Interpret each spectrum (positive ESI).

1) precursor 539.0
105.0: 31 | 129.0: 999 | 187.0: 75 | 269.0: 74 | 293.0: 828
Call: Reads as inorganic or metal-containing ion. tR 5.5 min.

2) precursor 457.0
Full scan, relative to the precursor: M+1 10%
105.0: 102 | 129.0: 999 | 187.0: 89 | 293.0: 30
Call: Reads as inorganic or metal-containing ion. tR 5.5 min.

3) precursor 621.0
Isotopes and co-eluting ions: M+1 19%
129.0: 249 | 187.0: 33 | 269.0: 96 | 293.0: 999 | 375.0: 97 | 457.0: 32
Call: Reads as inorganic or metal-containing ion. tR 5.5 min.

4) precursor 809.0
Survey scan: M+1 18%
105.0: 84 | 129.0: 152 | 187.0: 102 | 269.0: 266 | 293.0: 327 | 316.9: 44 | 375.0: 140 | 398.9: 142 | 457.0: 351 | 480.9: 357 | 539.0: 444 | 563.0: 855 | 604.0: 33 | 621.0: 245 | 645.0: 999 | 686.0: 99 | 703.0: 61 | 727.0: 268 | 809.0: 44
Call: Likely salt cluster ion: C16H26O22SNa9+. tR 5.6 min.

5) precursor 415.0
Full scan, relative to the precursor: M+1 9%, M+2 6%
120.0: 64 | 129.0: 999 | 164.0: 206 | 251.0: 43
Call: Reads as inorganic or metal-containing ion. tR 5.6 min.

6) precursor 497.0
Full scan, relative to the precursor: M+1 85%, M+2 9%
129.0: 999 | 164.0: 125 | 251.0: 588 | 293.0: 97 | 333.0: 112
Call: Reads as inorganic or metal-containing ion. tR 5.6 min.

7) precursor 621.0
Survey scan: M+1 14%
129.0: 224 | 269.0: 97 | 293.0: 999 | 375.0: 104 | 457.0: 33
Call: Reads as inorganic or metal-containing ion. tR 5.6 min.

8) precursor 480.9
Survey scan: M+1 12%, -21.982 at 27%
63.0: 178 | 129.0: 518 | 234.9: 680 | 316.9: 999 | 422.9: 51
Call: Reads as inorganic or metal-containing ion. tR 5.6 min.

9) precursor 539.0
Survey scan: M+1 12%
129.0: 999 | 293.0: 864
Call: Reads as inorganic or metal-containing ion. tR 5.6 min.

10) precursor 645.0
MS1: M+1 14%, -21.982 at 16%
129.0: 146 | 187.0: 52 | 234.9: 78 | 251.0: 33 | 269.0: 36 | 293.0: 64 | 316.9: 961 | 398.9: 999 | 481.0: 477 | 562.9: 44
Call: Reads as inorganic or metal-containing ion. tR 5.6 min.

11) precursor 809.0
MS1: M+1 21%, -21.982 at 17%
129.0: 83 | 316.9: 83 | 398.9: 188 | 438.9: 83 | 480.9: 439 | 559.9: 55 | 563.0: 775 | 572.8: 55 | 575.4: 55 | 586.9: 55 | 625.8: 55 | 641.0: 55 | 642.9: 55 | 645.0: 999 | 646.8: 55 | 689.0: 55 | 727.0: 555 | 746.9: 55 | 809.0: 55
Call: Likely salt cluster ion: C16H26O22SNa9+. tR 5.6 min.

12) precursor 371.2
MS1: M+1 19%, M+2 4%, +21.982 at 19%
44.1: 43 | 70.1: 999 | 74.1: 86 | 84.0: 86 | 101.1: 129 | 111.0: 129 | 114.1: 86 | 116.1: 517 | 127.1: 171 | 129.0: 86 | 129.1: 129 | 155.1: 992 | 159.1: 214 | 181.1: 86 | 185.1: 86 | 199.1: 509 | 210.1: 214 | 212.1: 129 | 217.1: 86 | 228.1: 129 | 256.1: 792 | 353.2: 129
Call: Best ion formula, uncertain: C12H28N8NaO4+. Another ion of the same compound would help confirm this. tR 5.7 min.

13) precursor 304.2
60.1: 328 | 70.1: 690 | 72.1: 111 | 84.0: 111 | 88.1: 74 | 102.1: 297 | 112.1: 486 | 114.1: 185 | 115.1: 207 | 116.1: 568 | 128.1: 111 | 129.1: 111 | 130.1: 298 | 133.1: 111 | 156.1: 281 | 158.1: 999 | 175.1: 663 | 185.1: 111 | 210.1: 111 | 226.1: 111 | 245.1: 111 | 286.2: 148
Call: Best ion formula, uncertain: C14H26NO6+. This spectrum alone may not be enough to confirm it. tR 6.2 min.

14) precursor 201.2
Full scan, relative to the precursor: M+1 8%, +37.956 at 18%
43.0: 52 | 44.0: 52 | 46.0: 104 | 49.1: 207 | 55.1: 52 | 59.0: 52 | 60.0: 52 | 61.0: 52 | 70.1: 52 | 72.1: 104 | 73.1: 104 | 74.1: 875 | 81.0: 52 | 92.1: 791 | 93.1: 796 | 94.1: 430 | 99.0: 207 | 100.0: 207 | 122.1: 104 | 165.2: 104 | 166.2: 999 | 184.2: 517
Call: Best ion formula, uncertain: C10H25N4+. Another ion of the same compound would help confirm this. tR 6.4 min.

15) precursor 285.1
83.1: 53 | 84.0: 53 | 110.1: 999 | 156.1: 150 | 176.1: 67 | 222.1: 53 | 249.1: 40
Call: Assigned ions: 84.0 C4H6NO+, 83.1 C4H7N2+. Best ion formula, uncertain: C10H17N6O4+. tR 6.5 min.

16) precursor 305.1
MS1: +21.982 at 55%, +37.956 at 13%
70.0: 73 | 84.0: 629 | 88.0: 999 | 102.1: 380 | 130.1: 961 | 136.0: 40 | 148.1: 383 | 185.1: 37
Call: C10H17N4O7+; most likely C10H16N4O7 as [M+H]+. No structure assigned. tR 7.0 min.

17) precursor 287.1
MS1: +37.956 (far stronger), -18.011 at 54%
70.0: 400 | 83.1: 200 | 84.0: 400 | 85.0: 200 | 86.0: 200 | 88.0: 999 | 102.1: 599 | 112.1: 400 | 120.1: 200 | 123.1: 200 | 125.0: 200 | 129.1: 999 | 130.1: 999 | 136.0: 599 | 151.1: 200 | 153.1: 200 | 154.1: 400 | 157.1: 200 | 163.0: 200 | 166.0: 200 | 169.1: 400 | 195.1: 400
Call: Best ion formula, uncertain: C10H15N4O6+. Another ion of the same compound would help confirm this. tR 7.0 min.

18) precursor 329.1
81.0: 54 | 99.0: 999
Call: Reads as inorganic or metal-containing ion. A better scan would help confirm this. tR 9.6 min.

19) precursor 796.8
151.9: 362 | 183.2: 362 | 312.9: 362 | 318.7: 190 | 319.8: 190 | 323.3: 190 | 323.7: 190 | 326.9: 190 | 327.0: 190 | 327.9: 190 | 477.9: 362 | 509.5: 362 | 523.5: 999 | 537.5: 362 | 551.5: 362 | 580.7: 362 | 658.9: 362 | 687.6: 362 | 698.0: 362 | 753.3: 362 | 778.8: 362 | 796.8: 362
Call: Assigned ions: 537.5 C35H69O3+, 523.5 C34H67O3+, 509.5 C33H65O3+. Best ion formula, uncertain: C50H102NO5+. tR 9.7 min.

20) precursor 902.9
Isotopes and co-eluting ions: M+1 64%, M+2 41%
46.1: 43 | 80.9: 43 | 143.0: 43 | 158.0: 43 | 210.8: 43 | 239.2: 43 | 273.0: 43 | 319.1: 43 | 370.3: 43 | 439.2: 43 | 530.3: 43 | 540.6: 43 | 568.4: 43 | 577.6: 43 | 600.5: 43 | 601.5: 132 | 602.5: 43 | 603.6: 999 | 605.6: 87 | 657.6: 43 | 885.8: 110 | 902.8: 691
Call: Main product ions: 885.8 C58H109O5+, 657.6 C44H81O3+, 577.6 C38H73O3+. Best ion formula, uncertain: C58H112NO5+. tR 9.8 min.
Possible structures for C58H111NO5 [M+H]+ (probability): CCCCCCCCCCCCCCCCCCC(=O)OCCCCCC=CCC=CCCCCCCCCCC(=O)NC(CO)C(O)CCCCCCCCCCCCCCCC 13%; CCCCCC=CCC=CCCCCCCCCCC(CC(=O)NC(CO)C(O)CCCCCCCCCCCCCC)OC(=O)CCCCCCCCCCCCCCCCCC 5%; CCCCCCCCCCCCCCCCCCC(=O)OCCCCCC=CC=CCCCCCCCCCCCCC(=O)NC(CO)C(O)CCCCCCCCCCCCCC 5%; CCCCCCCCCCCCCCCCCCC(=O)OCCCCCC=CC=CCCCCCCCCC(=O)NC(CO)C(O)CCCCCCCCCCCCCCCCCC 4%; CCCCCCCCCCCCCCCCCCCCCCC=CC(O)C(CO)NC(=O)CCCC=CCCCCCCOC(=O)CCCCCCCCCCCCCCCCCC 4%; something else 69%

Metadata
Species: Homo sapiens
MS platform: ABI Sciex 6600 TripleTOF
Sample: material: breast cancer cells; strain: MCF-7; genotype: YEATS4 knockdown; sample source: MCF-7 cell
Title: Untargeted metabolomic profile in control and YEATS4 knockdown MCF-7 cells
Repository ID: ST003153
